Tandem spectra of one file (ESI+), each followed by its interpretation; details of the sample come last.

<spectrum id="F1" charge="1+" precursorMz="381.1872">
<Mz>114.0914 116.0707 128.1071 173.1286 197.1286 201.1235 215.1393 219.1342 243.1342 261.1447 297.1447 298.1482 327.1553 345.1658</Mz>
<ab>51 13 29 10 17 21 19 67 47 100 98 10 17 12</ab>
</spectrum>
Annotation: Ion formula probably C15H29N2O9+. Retention 36 s.
Peaks: m/z 114.0914 C6H12NO+; m/z 116.0707 C5H10NO2+; m/z 128.1071 C7H14NO+; m/z 173.1286 C8H17N2O2+; m/z 197.1286 C10H17N2O2+; m/z 201.1235 C9H17N2O3+; m/z 215.1393 C10H19N2O3+; m/z 219.1342 C9H19N2O4+; m/z 243.1342 C11H19N2O4+; m/z 261.1447 C11H21N2O5+; m/z 297.1447 C14H21N2O5+; m/z 327.1553 C15H23N2O6+; m/z 345.1658 C15H25N2O7+

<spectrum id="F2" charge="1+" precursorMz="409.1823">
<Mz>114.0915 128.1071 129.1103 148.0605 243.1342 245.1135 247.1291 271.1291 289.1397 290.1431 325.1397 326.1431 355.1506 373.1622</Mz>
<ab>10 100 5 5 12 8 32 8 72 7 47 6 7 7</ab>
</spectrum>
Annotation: C16H29N2O10+; most likely C16H28N2O10 as [M+H]+. No structure assigned. Retention 37 s.
Peaks: m/z 114.0915 C6H12NO+; m/z 128.1071 C7H14NO+; m/z 148.0605 C5H10NO4+; m/z 243.1342 C11H19N2O4+; m/z 245.1135 C10H17N2O5+; m/z 247.1291 C10H19N2O5+; m/z 271.1291 C12H19N2O5+; m/z 289.1397 C12H21N2O6+; m/z 325.1397 C15H21N2O6+; m/z 355.1506 C16H23N2O7+; m/z 373.1622 C16H25N2O8+

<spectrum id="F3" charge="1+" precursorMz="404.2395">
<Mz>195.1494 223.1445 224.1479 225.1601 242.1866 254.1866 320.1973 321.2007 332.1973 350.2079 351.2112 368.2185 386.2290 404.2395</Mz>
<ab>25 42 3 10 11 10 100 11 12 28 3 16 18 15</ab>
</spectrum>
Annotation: C18H34N3O7+; most likely C18H33N3O7 as [M+H]+. No structure assigned. Retention 37 s.
Peaks: m/z 195.1494 C11H19N2O+; m/z 223.1445 C12H19N2O2+; m/z 225.1601 C12H21N2O2+; m/z 242.1866 C12H24N3O2+; m/z 254.1866 C13H24N3O2+; m/z 320.1973 C17H26N3O3+; m/z 332.1973 C18H26N3O3+; m/z 350.2079 C18H28N3O4+; m/z 368.2185 C18H30N3O5+; m/z 386.2290 C18H32N3O6+; m/z 404.2395 C18H34N3O7+ (precursor)

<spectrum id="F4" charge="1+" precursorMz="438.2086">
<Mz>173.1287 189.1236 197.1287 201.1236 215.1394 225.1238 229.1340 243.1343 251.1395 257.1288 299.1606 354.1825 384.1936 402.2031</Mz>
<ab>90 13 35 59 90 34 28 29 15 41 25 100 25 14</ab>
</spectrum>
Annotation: C17H32N3O10+; most likely C17H31N3O10 as [M+H]+. No structure assigned. Retention 40 s.
Peaks: m/z 173.1287 C8H17N2O2+; m/z 189.1236 C8H17N2O3+; m/z 197.1287 C10H17N2O2+; m/z 201.1236 C9H17N2O3+; m/z 215.1394 C10H19N2O3+; m/z 225.1238 C11H17N2O3+; m/z 229.1340 C14H17N2O+; m/z 243.1343 C11H19N2O4+; m/z 257.1288 C15H17N2O2+; m/z 299.1606 C14H23N2O5+

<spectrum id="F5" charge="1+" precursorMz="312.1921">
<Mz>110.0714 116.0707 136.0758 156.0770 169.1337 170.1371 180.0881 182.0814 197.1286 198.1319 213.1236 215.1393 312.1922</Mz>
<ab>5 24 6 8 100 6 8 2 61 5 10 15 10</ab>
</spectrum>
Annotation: [M+H]+ of C15H25N3O4; a weak lead is Pro-Val-Pro, CC(C)C(NC(=O)C1CCCN1)C(=O)N1CCCC1C(=O)O or something close to it. Class: Carboxylic acids and derivatives. Retention 42 s.
Peaks: m/z 110.0714 C5H8N3+; m/z 116.0707 C5H10NO2+; m/z 136.0758 C8H10NO+; m/z 156.0770 C6H10N3O2+; m/z 169.1337 C9H17N2O+; m/z 197.1286 C10H17N2O2+; m/z 213.1236 C10H17N2O3+; m/z 215.1393 C10H19N2O3+; m/z 312.1922 C15H26N3O4+ (precursor)
Structure candidates for C15H25N3O4 [M+H]+, most likely first: Pro-Val-Pro, CC(C)C(NC(=O)C1CCCN1)C(=O)N1CCCC1C(=O)O 0.42; Val-pro-pro, CC(C)C(N)C(=O)N1CCCC1C(=O)N1CCCC1C(=O)O 0.11; other 0.47

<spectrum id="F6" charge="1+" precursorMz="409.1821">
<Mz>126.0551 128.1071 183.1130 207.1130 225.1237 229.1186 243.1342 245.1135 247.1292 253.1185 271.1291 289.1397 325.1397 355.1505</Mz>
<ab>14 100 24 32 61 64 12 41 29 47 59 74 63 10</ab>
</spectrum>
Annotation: C16H29N2O10+; most likely C16H28N2O10 as [M+H]+. No structure assigned. Retention 43 s.
Peaks: m/z 126.0551 C6H8NO2+; m/z 128.1071 C7H14NO+; m/z 183.1130 C9H15N2O2+; m/z 207.1130 C11H15N2O2+; m/z 225.1237 C11H17N2O3+; m/z 229.1186 C10H17N2O4+; m/z 243.1342 C11H19N2O4+; m/z 245.1135 C10H17N2O5+; m/z 247.1292 C10H19N2O5+; m/z 271.1291 C12H19N2O5+; m/z 289.1397 C12H21N2O6+; m/z 325.1397 C15H21N2O6+; m/z 355.1505 C16H23N2O7+

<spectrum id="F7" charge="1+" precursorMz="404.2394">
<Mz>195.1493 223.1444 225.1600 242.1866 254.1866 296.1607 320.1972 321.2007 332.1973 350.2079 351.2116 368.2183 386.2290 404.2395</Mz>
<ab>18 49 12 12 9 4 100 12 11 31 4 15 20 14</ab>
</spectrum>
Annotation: C18H34N3O7+; most likely C18H33N3O7 as [M+H]+. No structure assigned. Retention 43 s.
Peaks: m/z 195.1493 C11H19N2O+; m/z 223.1444 C12H19N2O2+; m/z 225.1600 C12H21N2O2+; m/z 242.1866 C12H24N3O2+; m/z 254.1866 C13H24N3O2+; m/z 320.1972 C17H26N3O3+; m/z 332.1973 C18H26N3O3+; m/z 350.2079 C18H28N3O4+; m/z 368.2183 C18H30N3O5+; m/z 386.2290 C18H32N3O6+; m/z 404.2395 C18H34N3O7+ (precursor)

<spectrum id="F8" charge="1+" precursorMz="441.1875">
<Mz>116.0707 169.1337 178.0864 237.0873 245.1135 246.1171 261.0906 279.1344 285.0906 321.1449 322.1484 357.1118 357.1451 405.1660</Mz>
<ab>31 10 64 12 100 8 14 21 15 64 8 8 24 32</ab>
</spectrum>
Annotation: C20H29N2O9+; most likely C20H28N2O9 as [M+H]+. No structure assigned. A better scan would help confirm this. Retention 43 s.
Peaks: m/z 116.0707 C5H10NO2+; m/z 169.1337 C9H17N2O+; m/z 178.0864 C10H12NO2+; m/z 237.0873 C11H13N2O4+; m/z 245.1135 C10H17N2O5+; m/z 261.0906 C18H13O2+; m/z 279.1344 C14H19N2O4+; m/z 321.1449 C16H21N2O5+; m/z 357.1451 C19H21N2O5+; m/z 405.1660 C20H25N2O7+

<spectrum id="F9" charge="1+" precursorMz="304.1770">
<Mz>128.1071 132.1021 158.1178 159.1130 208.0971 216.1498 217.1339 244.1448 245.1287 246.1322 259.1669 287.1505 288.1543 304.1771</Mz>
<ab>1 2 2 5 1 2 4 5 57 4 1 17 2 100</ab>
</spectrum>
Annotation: [M+H]+ of C15H21N5O2; a weak lead is N=C(N)NCCCC1NC(=O)C(Cc2ccccc2)NC1=O or something close to it. Class: Carboxylic acids and derivatives. Retention 46 s.
Peaks: m/z 159.1130 C7H15N2O2+; m/z 217.1339 C13H17N2O+; m/z 244.1448 C14H18N3O+; m/z 245.1287 C14H17N2O2+; m/z 287.1505 C15H19N4O2+; m/z 304.1771 C15H22N5O2+ (precursor)
Structure candidates for C15H21N5O2 [M+H]+, most likely first: N=C(N)NCCCC1NC(=O)C(Cc2ccccc2)NC1=O 0.65; other 0.35

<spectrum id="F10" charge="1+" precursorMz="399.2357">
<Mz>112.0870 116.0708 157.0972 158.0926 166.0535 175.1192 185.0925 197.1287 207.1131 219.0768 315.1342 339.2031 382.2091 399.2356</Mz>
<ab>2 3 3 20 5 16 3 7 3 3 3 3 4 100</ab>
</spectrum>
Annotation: C17H31N6O5+; most likely C17H30N6O5 as [M+H]+. No structure assigned. A better scan would help confirm this. Retention 47 s.
Peaks: m/z 112.0870 C5H10N3+; m/z 116.0708 C5H10NO2+; m/z 157.0972 C7H13N2O2+; m/z 158.0926 C6H12N3O2+; m/z 166.0535 C11H6N2+•; m/z 175.1192 C6H15N4O2+; m/z 185.0925 C8H13N2O3+; m/z 197.1287 C10H17N2O2+; m/z 207.1131 C11H15N2O2+; m/z 219.0768 C11H11N2O3+; m/z 339.2031 C16H27N4O4+; m/z 382.2091 C17H28N5O5+; m/z 399.2356 C17H31N6O5+ (precursor)

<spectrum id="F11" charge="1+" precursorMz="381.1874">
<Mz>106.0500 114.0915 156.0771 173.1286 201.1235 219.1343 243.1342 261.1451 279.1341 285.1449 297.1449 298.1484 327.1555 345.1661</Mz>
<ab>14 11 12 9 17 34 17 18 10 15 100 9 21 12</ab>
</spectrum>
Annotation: C15H29N2O9+; most likely C15H28N2O9 as [M+H]+. No structure assigned. Retention 47 s.
Peaks: m/z 106.0500 C3H8NO3+; m/z 114.0915 C6H12NO+; m/z 173.1286 C8H17N2O2+; m/z 201.1235 C9H17N2O3+; m/z 219.1343 C9H19N2O4+; m/z 243.1342 C11H19N2O4+; m/z 261.1451 C11H21N2O5+; m/z 279.1341 C14H19N2O4+; m/z 285.1449 C13H21N2O5+; m/z 297.1449 C14H21N2O5+; m/z 327.1555 C15H23N2O6+; m/z 345.1661 C15H25N2O7+

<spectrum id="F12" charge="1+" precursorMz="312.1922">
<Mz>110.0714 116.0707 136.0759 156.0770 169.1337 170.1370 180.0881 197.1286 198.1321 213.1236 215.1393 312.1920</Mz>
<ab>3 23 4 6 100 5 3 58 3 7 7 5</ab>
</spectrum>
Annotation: [M+H]+ of C15H25N3O4; a weak lead is Pro-Val-Pro, CC(C)C(NC(=O)C1CCCN1)C(=O)N1CCCC1C(=O)O or something close to it. Class: Carboxylic acids and derivatives. Retention 48 s.
Peaks: m/z 116.0707 C5H10NO2+; m/z 156.0770 C6H10N3O2+; m/z 169.1337 C9H17N2O+; m/z 197.1286 C10H17N2O2+; m/z 213.1236 C10H17N2O3+; m/z 215.1393 C10H19N2O3+; m/z 312.1920 C15H26N3O4+ (precursor)
Structure candidates for C15H25N3O4 [M+H]+, most likely first: Pro-Val-Pro, CC(C)C(NC(=O)C1CCCN1)C(=O)N1CCCC1C(=O)O 0.42; Val-pro-pro, CC(C)C(N)C(=O)N1CCCC1C(=O)N1CCCC1C(=O)O 0.11; other 0.47

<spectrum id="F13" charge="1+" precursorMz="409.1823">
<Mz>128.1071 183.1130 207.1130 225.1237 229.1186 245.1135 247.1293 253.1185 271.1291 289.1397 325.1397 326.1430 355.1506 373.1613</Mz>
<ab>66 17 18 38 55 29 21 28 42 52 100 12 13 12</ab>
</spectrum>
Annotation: C16H29N2O10+; most likely C16H28N2O10 as [M+H]+. No structure assigned. Retention 48 s.
Peaks: m/z 128.1071 C7H14NO+; m/z 183.1130 C9H15N2O2+; m/z 207.1130 C11H15N2O2+; m/z 225.1237 C11H17N2O3+; m/z 229.1186 C10H17N2O4+; m/z 245.1135 C10H17N2O5+; m/z 247.1293 C10H19N2O5+; m/z 271.1291 C12H19N2O5+; m/z 289.1397 C12H21N2O6+; m/z 325.1397 C15H21N2O6+; m/z 355.1506 C16H23N2O7+; m/z 373.1613 C16H25N2O8+

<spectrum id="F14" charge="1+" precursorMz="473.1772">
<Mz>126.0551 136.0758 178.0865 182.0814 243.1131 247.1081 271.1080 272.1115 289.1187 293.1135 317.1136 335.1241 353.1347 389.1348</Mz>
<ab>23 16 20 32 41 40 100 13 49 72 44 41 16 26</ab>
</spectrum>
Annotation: C20H29N2O11+; most likely C20H28N2O11 as [M+H]+. No structure assigned. Retention 48 s.
Peaks: m/z 126.0551 C6H8NO2+; m/z 136.0758 C8H10NO+; m/z 178.0865 C10H12NO2+; m/z 182.0814 C9H12NO3+; m/z 243.1131 C14H15N2O2+; m/z 247.1081 C13H15N2O3+; m/z 289.1187 C15H17N2O4+; m/z 293.1135 C14H17N2O5+; m/z 335.1241 C16H19N2O6+; m/z 353.1347 C16H21N2O7+; m/z 389.1348 C19H21N2O7+

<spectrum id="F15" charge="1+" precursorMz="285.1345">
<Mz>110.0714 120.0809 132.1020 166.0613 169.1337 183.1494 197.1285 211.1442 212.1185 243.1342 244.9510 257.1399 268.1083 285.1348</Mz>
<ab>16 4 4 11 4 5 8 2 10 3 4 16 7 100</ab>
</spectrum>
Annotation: [M+H]+ of C15H16N4O2; a weak lead is CYCLO(-HIS-PHE), O=C1NC(Cc2cnc[nH]2)C(=O)NC1Cc1ccccc1 or something close to it. Class: Carboxylic acids and derivatives. Retention 48 s.
Peaks: m/z 110.0714 C5H8N3+; m/z 166.0613 C7H8N3O2+; m/z 212.1185 C13H14N3+; m/z 257.1399 C14H17N4O+; m/z 268.1083 C15H14N3O2+; m/z 285.1348 C15H17N4O2+ (precursor)
Structure candidates, most likely first: CYCLO(-HIS-PHE), O=C1NC(Cc2cnc[nH]2)C(=O)NC1Cc1ccccc1 as [M+H]+ 0.62; Phe-his, NC(Cc1ccccc1)C(=O)NC(Cc1cnc[nH]1)C(=O)O as [M+H-H2O]+ 0.07; other 0.31

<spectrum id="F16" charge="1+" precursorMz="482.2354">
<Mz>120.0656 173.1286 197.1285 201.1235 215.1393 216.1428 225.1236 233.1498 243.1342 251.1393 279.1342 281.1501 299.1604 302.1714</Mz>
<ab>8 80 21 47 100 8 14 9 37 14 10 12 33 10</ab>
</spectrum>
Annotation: Ion formula probably C19H36N3O11+. Retention 51 s.
Peaks: m/z 173.1286 C8H17N2O2+; m/z 197.1285 C10H17N2O2+; m/z 201.1235 C9H17N2O3+; m/z 215.1393 C10H19N2O3+; m/z 225.1236 C11H17N2O3+; m/z 233.1498 C10H21N2O4+; m/z 243.1342 C11H19N2O4+; m/z 251.1393 C13H19N2O3+; m/z 299.1604 C14H23N2O5+; m/z 302.1714 C13H24N3O5+

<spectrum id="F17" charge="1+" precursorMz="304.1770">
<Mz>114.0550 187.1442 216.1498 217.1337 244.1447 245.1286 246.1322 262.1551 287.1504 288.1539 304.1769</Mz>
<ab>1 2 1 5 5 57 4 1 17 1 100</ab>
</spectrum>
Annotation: Likely N=C(N)NCCCC1NC(=O)C(Cc2ccccc2)NC1=O or a close isomer (C15H21N5O2, [M+H]+). Class: Carboxylic acids and derivatives. Retention 52 s.
Peaks: m/z 217.1337 C13H17N2O+; m/z 244.1447 C14H18N3O+; m/z 245.1286 C14H17N2O2+; m/z 287.1504 C15H19N4O2+; m/z 304.1769 C15H22N5O2+ (precursor)
Structure candidates for C15H21N5O2 [M+H]+, most likely first: N=C(N)NCCCC1NC(=O)C(Cc2ccccc2)NC1=O 0.74; other 0.26

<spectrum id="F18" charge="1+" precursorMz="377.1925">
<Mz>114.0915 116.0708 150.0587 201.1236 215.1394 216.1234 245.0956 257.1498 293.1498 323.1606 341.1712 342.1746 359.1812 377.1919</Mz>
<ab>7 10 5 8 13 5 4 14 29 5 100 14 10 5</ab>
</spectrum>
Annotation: C16H29N2O8+; most likely C16H28N2O8 as [M+H]+. No structure assigned. Class: Carboxylic acids and derivatives. Retention 53 s.
Peaks: m/z 114.0915 C6H12NO+; m/z 116.0708 C5H10NO2+; m/z 201.1236 C9H17N2O3+; m/z 215.1394 C10H19N2O3+; m/z 216.1234 C10H18NO4+; m/z 257.1498 C12H21N2O4+; m/z 293.1498 C15H21N2O4+; m/z 323.1606 C16H23N2O5+; m/z 341.1712 C16H25N2O6+; m/z 359.1812 C16H27N2O7+; m/z 377.1919 C16H29N2O8+ (precursor)
Structure candidates for C16H28N2O8 [M+H]+, most likely first: CC(C)C(NCC(=O)C(O)C(O)C(O)CO)C(=O)N1CCCC1C(=O)O (in silico) 0.12; other 0.88

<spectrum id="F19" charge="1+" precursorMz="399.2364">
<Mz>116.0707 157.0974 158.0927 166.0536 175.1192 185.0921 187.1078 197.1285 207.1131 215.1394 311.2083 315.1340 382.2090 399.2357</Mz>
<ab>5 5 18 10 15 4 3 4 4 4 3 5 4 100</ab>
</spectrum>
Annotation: C17H31N6O5+; most likely C17H30N6O5 as [M+H]+. No structure assigned. A better scan would help confirm this. Retention 54 s.
Peaks: m/z 116.0707 C5H10NO2+; m/z 157.0974 C7H13N2O2+; m/z 158.0927 C6H12N3O2+; m/z 166.0536 C11H6N2+•; m/z 175.1192 C6H15N4O2+; m/z 185.0921 C8H13N2O3+; m/z 187.1078 C8H15N2O3+; m/z 197.1285 C10H17N2O2+; m/z 207.1131 C11H15N2O2+; m/z 215.1394 C10H19N2O3+; m/z 311.2083 C15H27N4O3+; m/z 382.2090 C17H28N5O5+; m/z 399.2357 C17H31N6O5+ (precursor)

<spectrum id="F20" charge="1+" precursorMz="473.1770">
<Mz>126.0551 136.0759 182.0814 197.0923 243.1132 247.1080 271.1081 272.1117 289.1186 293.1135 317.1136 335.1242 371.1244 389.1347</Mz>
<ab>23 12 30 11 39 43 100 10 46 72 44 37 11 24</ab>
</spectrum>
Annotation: C20H29N2O11+; most likely C20H28N2O11 as [M+H]+. No structure assigned. Retention 54 s.
Peaks: m/z 126.0551 C6H8NO2+; m/z 136.0759 C8H10NO+; m/z 182.0814 C9H12NO3+; m/z 197.0923 C9H13N2O3+; m/z 243.1132 C14H15N2O2+; m/z 247.1080 C13H15N2O3+; m/z 289.1186 C15H17N2O4+; m/z 293.1135 C14H17N2O5+; m/z 335.1242 C16H19N2O6+; m/z 371.1244 C19H19N2O6+; m/z 389.1347 C19H21N2O7+

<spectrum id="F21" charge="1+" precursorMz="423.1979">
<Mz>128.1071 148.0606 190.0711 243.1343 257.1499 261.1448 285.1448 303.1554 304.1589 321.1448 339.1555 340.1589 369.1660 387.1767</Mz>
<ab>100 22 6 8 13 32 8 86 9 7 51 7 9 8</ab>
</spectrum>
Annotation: [M+H]+ of C17H30N2O10; a weak lead is N-Fructosyl isoleucylglutamate, CCC(C)C(NCC1(O)OCC(O)C(O)C1O)C(=O)NC(CCC(=O)O)C(=O)O or something close to it. Retention 54 s.
Peaks: m/z 128.1071 C7H14NO+; m/z 148.0606 C5H10NO4+; m/z 190.0711 C7H12NO5+; m/z 243.1343 C11H19N2O4+; m/z 257.1499 C12H21N2O4+; m/z 261.1448 C11H21N2O5+; m/z 285.1448 C13H21N2O5+; m/z 303.1554 C13H23N2O6+; m/z 321.1448 C16H21N2O5+; m/z 339.1555 C16H23N2O6+; m/z 369.1660 C17H25N2O7+; m/z 387.1767 C17H27N2O8+

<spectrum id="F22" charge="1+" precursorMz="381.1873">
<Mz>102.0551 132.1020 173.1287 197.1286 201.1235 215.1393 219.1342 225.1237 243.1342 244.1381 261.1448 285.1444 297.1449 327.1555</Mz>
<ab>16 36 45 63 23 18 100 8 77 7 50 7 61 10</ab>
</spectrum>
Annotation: C15H29N2O9+; most likely C15H28N2O9 as [M+H]+. No structure assigned. Class: Carboxylic acids and derivatives. Retention 55 s.
Peaks: m/z 102.0551 C4H8NO2+; m/z 132.1020 C6H14NO2+; m/z 173.1287 C8H17N2O2+; m/z 197.1286 C10H17N2O2+; m/z 201.1235 C9H17N2O3+; m/z 215.1393 C10H19N2O3+; m/z 219.1342 C9H19N2O4+; m/z 243.1342 C11H19N2O4+; m/z 261.1448 C11H21N2O5+; m/z 285.1444 C13H21N2O5+; m/z 297.1449 C14H21N2O5+; m/z 327.1555 C15H23N2O6+

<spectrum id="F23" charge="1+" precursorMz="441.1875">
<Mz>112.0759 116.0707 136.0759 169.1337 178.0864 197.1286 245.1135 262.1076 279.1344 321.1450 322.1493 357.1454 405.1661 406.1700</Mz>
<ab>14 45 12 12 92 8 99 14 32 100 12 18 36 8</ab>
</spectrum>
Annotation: C20H29N2O9+; most likely C20H28N2O9 as [M+H]+. No structure assigned. A better scan would help confirm this. Retention 55 s.
Peaks: m/z 112.0759 C6H10NO+; m/z 116.0707 C5H10NO2+; m/z 136.0759 C8H10NO+; m/z 169.1337 C9H17N2O+; m/z 178.0864 C10H12NO2+; m/z 197.1286 C10H17N2O2+; m/z 245.1135 C10H17N2O5+; m/z 262.1076 C14H16NO4+; m/z 279.1344 C14H19N2O4+; m/z 321.1450 C16H21N2O5+; m/z 357.1454 C19H21N2O5+; m/z 405.1661 C20H25N2O7+

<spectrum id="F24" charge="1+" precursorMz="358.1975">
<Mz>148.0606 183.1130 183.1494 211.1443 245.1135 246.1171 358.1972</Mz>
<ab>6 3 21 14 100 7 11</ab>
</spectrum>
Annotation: [M+H]+ of C16H27N3O6; a weak lead is Ile-Pro-Glu, CCC(C)C(N)C(=O)N1CCCC1C(=O)NC(CCC(=O)O)C(=O)O or something close to it. Retention 55 s.
Peaks: m/z 148.0606 C5H10NO4+; m/z 183.1494 C10H19N2O+; m/z 211.1443 C11H19N2O2+; m/z 245.1135 C10H17N2O5+; m/z 358.1972 C16H28N3O6+ (precursor)
Structure candidates for C16H27N3O6 [M+H]+, most likely first: Ile-Pro-Glu, CCC(C)C(N)C(=O)N1CCCC1C(=O)NC(CCC(=O)O)C(=O)O 0.16; Leu-Pro-Glu, CC(C)CC(N)C(=O)N1CCCC1C(=O)NC(CCC(=O)O)C(=O)O 0.10; other 0.74

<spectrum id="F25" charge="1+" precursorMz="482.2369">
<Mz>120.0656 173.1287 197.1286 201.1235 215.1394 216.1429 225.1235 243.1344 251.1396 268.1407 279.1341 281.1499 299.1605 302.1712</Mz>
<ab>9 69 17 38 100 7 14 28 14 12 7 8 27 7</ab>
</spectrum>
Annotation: Ion formula probably C19H36N3O11+. Retention 57 s.
Peaks: m/z 173.1287 C8H17N2O2+; m/z 197.1286 C10H17N2O2+; m/z 201.1235 C9H17N2O3+; m/z 215.1394 C10H19N2O3+; m/z 225.1235 C11H17N2O3+; m/z 243.1344 C11H19N2O4+; m/z 251.1396 C13H19N2O3+; m/z 299.1605 C14H23N2O5+; m/z 302.1712 C13H24N3O5+

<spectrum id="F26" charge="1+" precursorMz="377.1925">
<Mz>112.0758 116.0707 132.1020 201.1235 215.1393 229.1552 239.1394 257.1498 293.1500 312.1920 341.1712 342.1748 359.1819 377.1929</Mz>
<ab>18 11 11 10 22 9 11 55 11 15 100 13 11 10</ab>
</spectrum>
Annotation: C16H29N2O8+; most likely C16H28N2O8 as [M+H]+. No structure assigned. A better scan would help confirm this. Retention 58 s.
Peaks: m/z 112.0758 C6H10NO+; m/z 116.0707 C5H10NO2+; m/z 132.1020 C6H14NO2+; m/z 201.1235 C9H17N2O3+; m/z 215.1393 C10H19N2O3+; m/z 229.1552 C11H21N2O3+; m/z 239.1394 C12H19N2O3+; m/z 257.1498 C12H21N2O4+; m/z 293.1500 C15H21N2O4+; m/z 341.1712 C16H25N2O6+; m/z 359.1819 C16H27N2O7+; m/z 377.1929 C16H29N2O8+ (precursor)

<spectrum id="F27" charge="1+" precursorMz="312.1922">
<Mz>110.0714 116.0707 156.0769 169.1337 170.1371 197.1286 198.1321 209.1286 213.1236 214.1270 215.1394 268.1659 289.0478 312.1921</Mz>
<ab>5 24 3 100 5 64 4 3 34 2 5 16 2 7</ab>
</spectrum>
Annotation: [M+H]+ of C15H25N3O4; a weak lead is Pro-Val-Pro, CC(C)C(NC(=O)C1CCCN1)C(=O)N1CCCC1C(=O)O or something close to it. Class: Carboxylic acids and derivatives. Retention 58 s.
Peaks: m/z 110.0714 C5H8N3+; m/z 116.0707 C5H10NO2+; m/z 169.1337 C9H17N2O+; m/z 197.1286 C10H17N2O2+; m/z 213.1236 C10H17N2O3+; m/z 215.1394 C10H19N2O3+; m/z 268.1659 C13H22N3O3+; m/z 312.1921 C15H26N3O4+ (precursor)
Structure candidates for C15H25N3O4 [M+H]+, most likely first: Pro-Val-Pro, CC(C)C(NC(=O)C1CCCN1)C(=O)N1CCCC1C(=O)O 0.42; Val-pro-pro, CC(C)C(N)C(=O)N1CCCC1C(=O)N1CCCC1C(=O)O 0.11; other 0.47

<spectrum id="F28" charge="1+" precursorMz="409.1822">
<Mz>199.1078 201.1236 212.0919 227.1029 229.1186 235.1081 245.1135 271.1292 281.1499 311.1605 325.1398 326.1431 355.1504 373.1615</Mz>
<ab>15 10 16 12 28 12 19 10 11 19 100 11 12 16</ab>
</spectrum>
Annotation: C16H29N2O10+; most likely C16H28N2O10 as [M+H]+. No structure assigned. Retention 59 s.
Peaks: m/z 199.1078 C9H15N2O3+; m/z 201.1236 C9H17N2O3+; m/z 212.0919 C10H14NO4+; m/z 227.1029 C10H15N2O4+; m/z 229.1186 C10H17N2O4+; m/z 245.1135 C10H17N2O5+; m/z 271.1292 C12H19N2O5+; m/z 281.1499 C14H21N2O4+; m/z 311.1605 C15H23N2O5+; m/z 325.1398 C15H21N2O6+; m/z 355.1504 C16H23N2O7+; m/z 373.1615 C16H25N2O8+

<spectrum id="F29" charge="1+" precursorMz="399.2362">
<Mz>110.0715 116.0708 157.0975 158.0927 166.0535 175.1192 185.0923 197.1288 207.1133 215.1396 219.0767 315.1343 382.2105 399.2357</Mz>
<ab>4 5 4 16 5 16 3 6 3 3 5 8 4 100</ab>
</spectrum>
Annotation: C17H31N6O5+; most likely C17H30N6O5 as [M+H]+. No structure assigned. A better scan would help confirm this. Retention 59 s.
Peaks: m/z 110.0715 C5H8N3+; m/z 116.0708 C5H10NO2+; m/z 157.0975 C7H13N2O2+; m/z 158.0927 C6H12N3O2+; m/z 166.0535 C11H6N2+•; m/z 175.1192 C6H15N4O2+; m/z 185.0923 C8H13N2O3+; m/z 197.1288 C10H17N2O2+; m/z 207.1133 C11H15N2O2+; m/z 215.1396 C10H19N2O3+; m/z 219.0767 C11H11N2O3+; m/z 399.2357 C17H31N6O5+ (precursor)

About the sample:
Sample origin: Rhodococcus sp. OK519
Mass spectrometer: Q Exactive
Preparation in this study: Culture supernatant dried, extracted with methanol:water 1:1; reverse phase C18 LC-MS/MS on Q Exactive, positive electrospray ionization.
Sample: material: culture supernatant; extract: methanol-water (1:1); strain: Rhodococcus sp. OK519; method: C18 reverse phase, positive mode, Q Exactive; medium: R2A
Study: Populus trees 153 microbial isolates
Tags: Populus tree, Plant-microbiome
